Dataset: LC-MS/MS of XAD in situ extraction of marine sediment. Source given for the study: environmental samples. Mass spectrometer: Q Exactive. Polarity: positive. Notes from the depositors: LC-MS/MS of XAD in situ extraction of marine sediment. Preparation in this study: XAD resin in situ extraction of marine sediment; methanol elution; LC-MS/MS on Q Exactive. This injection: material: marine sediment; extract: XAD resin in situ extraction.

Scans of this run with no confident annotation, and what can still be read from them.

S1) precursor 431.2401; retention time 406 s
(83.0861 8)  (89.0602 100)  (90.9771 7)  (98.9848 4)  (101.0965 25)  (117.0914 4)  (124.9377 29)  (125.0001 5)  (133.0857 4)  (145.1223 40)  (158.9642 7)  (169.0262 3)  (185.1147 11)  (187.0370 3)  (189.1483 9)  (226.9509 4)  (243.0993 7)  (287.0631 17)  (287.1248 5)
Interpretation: Low-mass fragments fit 145.1223 C8H17O2+, 101.0965 C6H13O+, 89.0602 C4H9O2+, 83.0861 C6H11+. Tentative formulas, best first: C18H40O9P+, score 0.34.

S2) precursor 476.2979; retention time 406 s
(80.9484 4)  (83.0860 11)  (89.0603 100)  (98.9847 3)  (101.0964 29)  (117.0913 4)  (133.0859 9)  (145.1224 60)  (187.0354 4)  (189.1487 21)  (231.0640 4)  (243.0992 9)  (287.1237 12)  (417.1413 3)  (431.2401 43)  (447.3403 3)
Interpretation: Low-mass fragments fit 145.1224 C8H17O2+, 133.0859 C6H13O3+, 101.0964 C6H13O+, 89.0603 C4H9O2+, 83.0860 C6H11+.

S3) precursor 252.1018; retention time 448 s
(80.9484 7)  (91.0547 38) [C7H7+ benzyl/tropylium]  (105.0338 12) [C7H5O+ benzoyl]  (118.0416 2)  (119.0493 22) [C8H7O+ from *CC(=O)c1ccccc1]  (134.0601 36) [C8H8NO+ from *N1Cc2ccccc2C1=O]  (146.0600 34) [C9H8NO+ from *CN1Cc2ccccc2C1=O]  (234.0912 9) [C16H12NO+]  (252.1018 100) [precursor]
Interpretation: Likely 2-phenacyl-3H-isoindol-1-one, O=C(CN1Cc2ccccc2C1=O)c1ccccc1 (C16H13NO2, [M+H]+). Class: Organooxygen compounds.
Candidates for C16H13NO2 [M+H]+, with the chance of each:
- 2-phenacyl-3H-isoindol-1-one, O=C(CN1Cc2ccccc2C1=O)c1ccccc1 76%
- not listed 24%

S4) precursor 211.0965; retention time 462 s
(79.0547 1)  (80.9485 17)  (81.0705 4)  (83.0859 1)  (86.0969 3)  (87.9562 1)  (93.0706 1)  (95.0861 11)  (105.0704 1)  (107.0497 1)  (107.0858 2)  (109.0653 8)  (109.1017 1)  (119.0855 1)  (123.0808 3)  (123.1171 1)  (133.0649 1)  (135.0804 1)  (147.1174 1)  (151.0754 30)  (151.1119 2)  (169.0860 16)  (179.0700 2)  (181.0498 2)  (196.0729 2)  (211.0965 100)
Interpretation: Mass differences fit C2H2O to 169.0860, C2H4O2 to 151.0754. Low-mass fragments fit 151.1119 C10H15O+, 123.0808 C8H11O+, 109.0653 C7H9O+, 107.0858 C8H11+, 95.0861 C7H11+, 81.0705 C6H9+.

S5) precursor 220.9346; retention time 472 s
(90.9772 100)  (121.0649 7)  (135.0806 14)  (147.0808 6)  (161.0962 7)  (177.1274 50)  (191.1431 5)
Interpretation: Unknown.

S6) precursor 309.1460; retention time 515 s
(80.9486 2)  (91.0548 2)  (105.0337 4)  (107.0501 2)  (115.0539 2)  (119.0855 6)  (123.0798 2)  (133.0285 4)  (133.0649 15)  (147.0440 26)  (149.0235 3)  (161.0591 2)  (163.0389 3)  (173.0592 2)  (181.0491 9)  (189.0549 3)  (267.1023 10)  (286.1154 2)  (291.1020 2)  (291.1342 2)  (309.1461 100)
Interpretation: Low-mass fragments fit 149.0235 C8H5O3+, 133.0649 C9H9O+, 119.0855 C9H11+, 91.0548 C7H7+.

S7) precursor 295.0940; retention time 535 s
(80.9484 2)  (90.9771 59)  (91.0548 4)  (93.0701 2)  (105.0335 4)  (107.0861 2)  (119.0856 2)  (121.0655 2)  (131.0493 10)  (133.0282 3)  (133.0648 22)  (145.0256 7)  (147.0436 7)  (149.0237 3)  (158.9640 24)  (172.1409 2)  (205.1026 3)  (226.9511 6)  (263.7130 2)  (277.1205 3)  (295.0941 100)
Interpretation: Low-mass fragments fit 133.0648 C9H9O+, 105.0335 C7H5O+, 91.0548 C7H7+.

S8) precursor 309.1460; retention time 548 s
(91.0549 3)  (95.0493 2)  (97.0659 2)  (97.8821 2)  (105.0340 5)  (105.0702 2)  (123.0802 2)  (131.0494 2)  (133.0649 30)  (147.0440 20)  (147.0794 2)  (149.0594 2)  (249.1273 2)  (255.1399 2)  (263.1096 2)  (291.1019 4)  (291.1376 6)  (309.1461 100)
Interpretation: Mass differences fit H2O to 291.1376. Tentative formulas, best first: C13H26O6P+, score 0.87; C18H22NaO3+, score 0.10. The first would be C13H25O6P as [M+H]+. Under C13H26O6P+: assigned ions: 149.0594 C9H9O2+, 147.0440 C9H7O2+, 133.0649 C9H9O+, 131.0494 C9H7O+, 123.0802 C8H11O+, 105.0702 C8H9+, 105.0340 C7H5O+, 97.0659 C6H9O+, 95.0493 C6H7O+, 91.0549 C7H7+.

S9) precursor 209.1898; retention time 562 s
(80.9484 5)  (81.0703 5) [C6H9+]  (83.0495 4) [C5H7O+]  (83.0861 17) [C6H11+]  (84.9603 88)  (85.1018 15) [C6H13+]  (85.9636 11)  (93.0704 8) [C7H9+]  (95.0860 36) [C7H11+]  (97.0650 6) [C6H9O+]  (102.9707 18)  (107.0859 21) [C8H11+]  (109.1015 16) [C8H13+]  (111.0808 10) [C7H11O+]  (120.9807 9)  (121.1011 11) [C9H13+]  (123.1168 5) [C9H15+]  (125.0961 37) [C8H13O+]  (125.9863 9)  (126.9896 5)  (135.1169 32) [C10H15+]  (139.1119 6) [C9H15O+]  (143.9967 19)  (145.0006 13)  (153.1273 67) [C10H17O+]  (167.1434 11) [C11H19O+]  (191.1790 8) [C14H23+]  (209.1899 100) [precursor]
Interpretation: The ion is C14H25O+.
Candidates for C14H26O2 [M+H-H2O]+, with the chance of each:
- 2,4,7,9-Tetramethyl-5-decyne-4,7-diol, CC(C)CC(C)(O)C#CC(C)(O)CC(C)C 30%
- not listed 70%

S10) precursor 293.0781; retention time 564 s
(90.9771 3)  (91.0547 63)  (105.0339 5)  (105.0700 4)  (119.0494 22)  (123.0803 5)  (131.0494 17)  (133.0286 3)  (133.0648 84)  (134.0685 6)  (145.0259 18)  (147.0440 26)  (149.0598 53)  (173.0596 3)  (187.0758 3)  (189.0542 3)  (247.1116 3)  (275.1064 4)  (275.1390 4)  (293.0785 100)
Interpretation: Low-mass fragments fit 133.0648 C9H9O+, 123.0803 C8H11O+, 91.0547 C7H7+. Tentative formulas, best first: C16H14NaO4+, score 0.17.

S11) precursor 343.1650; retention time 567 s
(105.0339 6) [C7H5O+]  (121.0286 8) [C7H5O2+]  (132.0444 100) [C8H6NO+]  (150.0550 8) [C8H8NO2+]  (178.0863 7) [C10H12NO2+]  (225.1024 3)  (251.0813 21)  (297.1232 20)
Interpretation: Tentatively CCOC(=O)Nc1ccccc1Cc1ccccc1NC(=O)OCC or a related isomer (C19H22N2O4, [M+H]+). Class: Benzene and substituted derivatives.
Candidates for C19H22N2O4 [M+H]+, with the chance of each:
- CCOC(=O)Nc1ccccc1Cc1ccccc1NC(=O)OCC 32%
- CCOC(=O)Nc1ccc(Cc2ccc(NC(=O)OCC)cc2)cc1 26%
- CCOC(=O)Nc1ccc(Cc2ccccc2NC(=O)OCC)cc1 6%
- not listed 36%

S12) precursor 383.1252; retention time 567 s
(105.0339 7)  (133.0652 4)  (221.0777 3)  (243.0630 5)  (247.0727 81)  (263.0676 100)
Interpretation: C23H20NaO4+; most likely C23H20O4 as [M+Na]+. No structure assigned.

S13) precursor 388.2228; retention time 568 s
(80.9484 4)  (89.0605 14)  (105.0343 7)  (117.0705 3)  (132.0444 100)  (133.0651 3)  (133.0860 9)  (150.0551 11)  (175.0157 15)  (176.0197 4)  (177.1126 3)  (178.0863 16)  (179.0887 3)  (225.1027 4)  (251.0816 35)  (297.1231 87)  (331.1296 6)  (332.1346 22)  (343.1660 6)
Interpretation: C21H30N3O4+; most likely C21H26N2O4 as [M+NH4]+. No structure assigned. Some main peaks are unassigned, so the spectrum may be mixed.

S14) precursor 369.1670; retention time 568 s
(95.0495 2) [C6H7O+]  (105.0339 24) [C7H5O+]  (119.0857 1) [C9H11+]  (133.0647 3) [C9H9O+]  (221.0781 13) [C10H14NaO4+]  (247.0748 2)  (258.8266 1)  (320.1005 1)  (351.1031 1)  (369.1670 100) [precursor]
Interpretation: Best ion formula, uncertain: C20H26NaO5+.

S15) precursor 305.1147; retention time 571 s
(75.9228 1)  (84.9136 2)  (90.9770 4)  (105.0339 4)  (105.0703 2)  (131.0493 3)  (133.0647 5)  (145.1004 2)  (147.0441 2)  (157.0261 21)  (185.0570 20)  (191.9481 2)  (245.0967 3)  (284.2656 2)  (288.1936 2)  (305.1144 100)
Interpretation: Low-mass fragments fit 133.0647 C9H9O+, 105.0703 C8H9+.

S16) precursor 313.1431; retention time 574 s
(91.0547 4) [C7H7+]  (119.0495 6) [C8H7O+]  (121.0649 4) [C8H9O+]  (123.0804 3)  (133.0648 68) [C9H9O+]  (147.0440 100) [C9H7O2+]  (165.0545 12) [C9H9O3+]  (171.0440 5) [C11H7O2+]  (175.0753 14) [C11H11O2+]  (189.0545 44) [C11H9O3+]  (295.1326 68)  (313.1435 10) [precursor]
Interpretation: C19H21O4+; most likely C19H20O4 as [M+H]+. No structure assigned. Class: Linear 1,3-diarylpropanoids.

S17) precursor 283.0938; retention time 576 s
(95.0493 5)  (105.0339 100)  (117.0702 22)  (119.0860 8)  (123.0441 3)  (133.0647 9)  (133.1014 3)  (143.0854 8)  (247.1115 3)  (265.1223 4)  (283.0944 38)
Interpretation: Low-mass fragments fit 119.0860 C9H11+, 117.0702 C9H9+. Tentative formulas, best first: C10H20O7P+, score 0.45; C15H16NaO4+, score 0.10.

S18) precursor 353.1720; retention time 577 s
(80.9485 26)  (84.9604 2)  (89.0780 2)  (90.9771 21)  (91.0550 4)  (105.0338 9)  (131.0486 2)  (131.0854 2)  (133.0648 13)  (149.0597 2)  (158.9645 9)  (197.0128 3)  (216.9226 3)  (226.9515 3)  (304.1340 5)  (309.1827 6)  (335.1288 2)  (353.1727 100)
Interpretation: The ion is C20H26NaO4+. This ion alone may not settle the call.

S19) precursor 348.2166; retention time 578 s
(91.0546 3)  (105.0338 3)  (107.0861 3)  (119.0862 6) [C9H11+]  (129.0913 4) [C7H13O2+]  (133.1010 11) [C10H13+]  (145.1018 4) [C11H13+]  (149.0600 3)  (153.0914 4)  (157.1013 12) [C12H13+]  (169.1011 4)  (171.1165 9) [C13H15+]  (179.1065 6) [C11H15O2+]  (183.1168 18) [C14H15+]  (197.1328 3)  (203.1067 4) [C13H15O2+]  (213.1636 18) [C16H21+]  (215.1070 5) [C14H15O2+]  (229.1223 51) [C15H17O2+]  (239.1792 20) [C18H23+]  (267.1739 10)  (285.1846 100)
Interpretation: C20H30NO4+; most likely C20H26O4 as [M+NH4]+. No structure assigned.
Candidates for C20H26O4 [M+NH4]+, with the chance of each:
- CC(C(=O)O)c1ccc2c(c1)CCC1C(C)(C(=O)O)CCCC21C 13%
- CC(C(=O)O)c1ccc2c(c1)CCC1C(C)(OC=O)CCCC21C (in silico) 5%
- not listed 82%
